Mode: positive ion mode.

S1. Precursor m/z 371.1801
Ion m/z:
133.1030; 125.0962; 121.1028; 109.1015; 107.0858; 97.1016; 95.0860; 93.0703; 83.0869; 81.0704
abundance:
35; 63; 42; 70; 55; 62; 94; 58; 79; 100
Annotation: Ion formula probably C20H28NaO5+. RT = 284 s.
Peaks: 81.0704: C6H9+; 93.0703: C7H9+; 95.0860: C7H11+; 97.1016: C7H13+; 107.0858: C8H11+; 109.1015: C8H13+

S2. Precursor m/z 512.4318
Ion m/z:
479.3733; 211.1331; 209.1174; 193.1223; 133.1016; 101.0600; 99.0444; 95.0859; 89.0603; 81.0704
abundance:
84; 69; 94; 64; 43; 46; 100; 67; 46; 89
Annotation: Small ions: 101.0600 C5H9O2+, 99.0444 C5H7O2+, 95.0859 C7H11+, 89.0603 C4H9O2+, 81.0704 C6H9+. RT = 365 s

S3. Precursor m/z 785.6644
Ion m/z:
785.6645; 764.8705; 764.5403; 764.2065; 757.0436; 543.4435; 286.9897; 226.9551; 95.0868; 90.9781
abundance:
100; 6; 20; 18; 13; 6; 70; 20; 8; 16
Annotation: Ion formula probably C48H90NaO6+. Another ion of the same compound would help confirm this. Some main peaks are unassigned, so the spectrum may be mixed. RT = 464 s

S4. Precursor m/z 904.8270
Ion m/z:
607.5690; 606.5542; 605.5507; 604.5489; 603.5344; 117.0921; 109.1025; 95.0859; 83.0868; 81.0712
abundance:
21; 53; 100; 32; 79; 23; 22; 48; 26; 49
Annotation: Ion formula probably C57H110NO6+. Likely class: Glycerolipids. A better scan would help confirm this. RT = 398 s.
Peaks: 95.0859: C7H11+; 603.5344: C39H71O4+; 604.5489: C35H74NO6+; 605.5507: C39H73O4+; 607.5690: C39H75O4+

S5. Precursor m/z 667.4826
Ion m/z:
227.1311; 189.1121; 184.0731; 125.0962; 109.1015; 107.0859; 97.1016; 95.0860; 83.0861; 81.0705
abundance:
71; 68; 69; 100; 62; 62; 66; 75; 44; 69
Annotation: Small ions: 109.1015 C8H13+, 107.0859 C8H11+, 97.1016 C7H13+, 95.0860 C7H11+, 83.0861 C6H11+, 81.0705 C6H9+. RT = 339 s

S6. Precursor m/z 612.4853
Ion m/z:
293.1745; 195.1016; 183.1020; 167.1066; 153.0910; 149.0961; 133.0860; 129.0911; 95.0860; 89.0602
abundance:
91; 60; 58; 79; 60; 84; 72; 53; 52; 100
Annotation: Ion formula probably C35H66NO7+. Another ion of the same compound would help confirm this. RT = 370 s.
Peaks: 95.0860: C7H11+; 129.0911: C7H13O2+; 167.1066: C10H15O2+; 183.1020: C10H15O3+; 195.1016: C11H15O3+; 293.1745: C17H25O4+

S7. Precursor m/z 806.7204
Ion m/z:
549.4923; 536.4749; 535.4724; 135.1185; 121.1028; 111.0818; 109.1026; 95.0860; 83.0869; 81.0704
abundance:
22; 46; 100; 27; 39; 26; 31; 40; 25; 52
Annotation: Small ions: 95.0860 C7H11+, 81.0704 C6H9+. RT = 458 s

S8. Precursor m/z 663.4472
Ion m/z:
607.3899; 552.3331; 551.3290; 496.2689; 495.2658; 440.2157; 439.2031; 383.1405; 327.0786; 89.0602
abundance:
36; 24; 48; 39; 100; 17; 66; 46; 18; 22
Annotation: Small ions: 89.0602 C4H9O2+. RT = 365 s

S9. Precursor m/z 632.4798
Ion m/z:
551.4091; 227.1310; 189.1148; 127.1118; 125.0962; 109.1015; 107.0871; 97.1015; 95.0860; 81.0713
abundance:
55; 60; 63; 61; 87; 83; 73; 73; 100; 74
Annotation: Small ions: 127.1118 C8H15O+, 109.1015 C8H13+, 97.1015 C7H13+, 95.0860 C7H11+. RT = 352 s

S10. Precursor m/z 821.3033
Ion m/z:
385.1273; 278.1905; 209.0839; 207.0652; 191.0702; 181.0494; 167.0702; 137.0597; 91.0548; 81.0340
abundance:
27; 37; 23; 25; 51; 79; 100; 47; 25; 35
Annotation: Small ions: 91.0548 C7H7+, 81.0340 C5H5O+. RT = 226 s

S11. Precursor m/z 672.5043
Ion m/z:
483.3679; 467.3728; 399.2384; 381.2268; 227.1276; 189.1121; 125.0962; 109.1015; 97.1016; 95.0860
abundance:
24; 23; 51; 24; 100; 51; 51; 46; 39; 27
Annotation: Ion formula probably C37H70NO9+. RT = 368 s.
Peaks: 95.0860: C7H11+; 97.1016: C7H13+; 109.1015: C8H13+; 189.1121: C9H17O4+; 227.1276: C12H19O4+; 399.2384: C21H35O7+; 467.3728: C28H51O5+; 483.3679: C28H51O6+ loss of C9H19NO3

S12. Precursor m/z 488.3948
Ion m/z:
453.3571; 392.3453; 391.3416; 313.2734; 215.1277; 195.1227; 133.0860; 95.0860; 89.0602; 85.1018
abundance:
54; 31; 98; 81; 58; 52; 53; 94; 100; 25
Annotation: Ion formula probably C27H54NO6+. RT = 357 s.
Peaks: 85.1018: C6H13+; 95.0860: C7H11+; 195.1227: C8H19O5+; 215.1277: C11H19O4+; 313.2734: C19H37O3+ loss of C8H17NO3; 391.3416: C22H47O5+ loss of C5H7NO; 453.3571: C27H49O5+ loss of H2O + NH3

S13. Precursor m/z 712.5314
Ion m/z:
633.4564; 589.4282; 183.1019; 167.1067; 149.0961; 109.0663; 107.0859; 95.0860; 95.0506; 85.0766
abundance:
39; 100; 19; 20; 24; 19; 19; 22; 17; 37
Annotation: Small ions: 107.0859 C8H11+, 95.0860 C7H11+, 85.0766 C4H9N2+. RT = 365 s

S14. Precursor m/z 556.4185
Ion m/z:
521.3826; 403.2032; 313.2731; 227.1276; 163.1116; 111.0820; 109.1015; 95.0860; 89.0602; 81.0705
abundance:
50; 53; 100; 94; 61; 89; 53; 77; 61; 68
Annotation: Likely formula C31H54O7 ([M+NH4]+, ion C31H58NO7+). Likely class: Glycerolipids. A better scan would help confirm this. RT = 358 s.
Peaks: 81.0705: C6H9+; 95.0860: C7H11+; 109.1015: C8H13+; 163.1116: C11H15O+; 227.1276: C12H19O4+; 313.2731: C19H37O3+; 521.3826: C31H53O6+ loss of H2O + NH3

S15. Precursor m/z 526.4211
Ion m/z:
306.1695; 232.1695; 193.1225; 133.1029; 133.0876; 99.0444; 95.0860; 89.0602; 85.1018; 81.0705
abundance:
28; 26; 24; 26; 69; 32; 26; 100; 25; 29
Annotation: Small ions: 99.0444 C5H7O2+, 95.0860 C7H11+, 89.0602 C4H9O2+, 85.1018 C6H13+, 81.0705 C6H9+. RT = 349 s

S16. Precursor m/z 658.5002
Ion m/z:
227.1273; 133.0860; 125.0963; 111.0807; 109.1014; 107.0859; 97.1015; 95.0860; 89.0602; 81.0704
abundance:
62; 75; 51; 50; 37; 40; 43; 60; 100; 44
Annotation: Small ions: 111.0807 C7H11O+, 109.1014 C8H13+, 107.0859 C8H11+, 97.1015 C7H13+, 95.0860 C7H11+, 89.0602 C4H9O2+, 81.0704 C6H9+. RT = 356 s

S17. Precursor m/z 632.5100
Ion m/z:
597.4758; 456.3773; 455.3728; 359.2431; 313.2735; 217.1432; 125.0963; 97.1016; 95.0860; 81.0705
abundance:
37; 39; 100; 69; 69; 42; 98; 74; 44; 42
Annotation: Ion formula probably C35H70NO8+. RT = 366 s.
Peaks: 81.0705: C6H9+; 95.0860: C7H11+; 97.1016: C7H13+; 217.1432: C11H21O4+; 313.2735: C19H37O3+; 359.2431: C19H35O6+; 455.3728: C27H51O5+ loss of C8H19NO3

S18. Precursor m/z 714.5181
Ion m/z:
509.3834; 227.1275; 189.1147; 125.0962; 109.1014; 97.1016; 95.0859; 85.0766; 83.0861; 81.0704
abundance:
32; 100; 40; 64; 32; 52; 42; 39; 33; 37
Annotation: Ion formula probably C39H72NO10+. RT = 358 s.
Peaks: 81.0704: C6H9+; 83.0861: C6H11+; 95.0859: C7H11+; 97.1016: C7H13+; 109.1014: C8H13+; 189.1147: C12H15NO+•; 227.1275: C12H19O4+; 509.3834: C30H53O6+

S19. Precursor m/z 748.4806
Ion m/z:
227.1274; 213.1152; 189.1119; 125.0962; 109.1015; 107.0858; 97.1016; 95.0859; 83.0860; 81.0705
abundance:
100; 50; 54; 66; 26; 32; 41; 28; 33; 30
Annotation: Ion formula probably C38H70NO13+. A better scan would help confirm this. RT = 300 s.
Peaks: 81.0705: C6H9+; 83.0860: C6H11+; 95.0859: C7H11+; 97.1016: C7H13+; 107.0858: C8H11+; 109.1015: C8H13+; 189.1119: C9H17O4+; 213.1152: C14H15NO+•; 227.1274: C12H19O4+

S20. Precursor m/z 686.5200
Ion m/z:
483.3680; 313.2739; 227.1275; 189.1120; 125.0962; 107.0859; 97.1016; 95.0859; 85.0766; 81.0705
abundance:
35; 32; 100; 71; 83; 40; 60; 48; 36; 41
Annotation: Ranked ion formulas (unconfirmed): C38H72NO9+ (score 0.66, explains 95%). The first would be C38H71NO9 as [M+H]+. Under C38H72NO9+: fragment formulas: 483.3680 C28H51O6+, 313.2739 C19H37O3+, 227.1275 C12H19O4+, 189.1120 C9H17O4+, 107.0859 C8H11+, 97.1016 C7H13+, 95.0859 C7H11+, 81.0705 C6H9+. RT = 363 s

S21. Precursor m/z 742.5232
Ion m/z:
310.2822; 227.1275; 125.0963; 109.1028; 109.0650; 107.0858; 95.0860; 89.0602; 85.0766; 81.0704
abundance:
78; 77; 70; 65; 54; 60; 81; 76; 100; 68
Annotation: Small ions: 109.0650 C7H9O+, 107.0858 C8H11+, 95.0860 C7H11+, 89.0602 C4H9O2+, 85.0766 C4H9N2+, 81.0704 C6H9+. RT = 350 s

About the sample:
Listed for the study as a whole: Homo sapiens, environmental samples
Mass spectrometer: Orbitrap (Q-Exactive)
Study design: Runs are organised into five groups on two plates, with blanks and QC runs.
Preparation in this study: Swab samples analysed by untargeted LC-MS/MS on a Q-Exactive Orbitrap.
Material: swab
Repository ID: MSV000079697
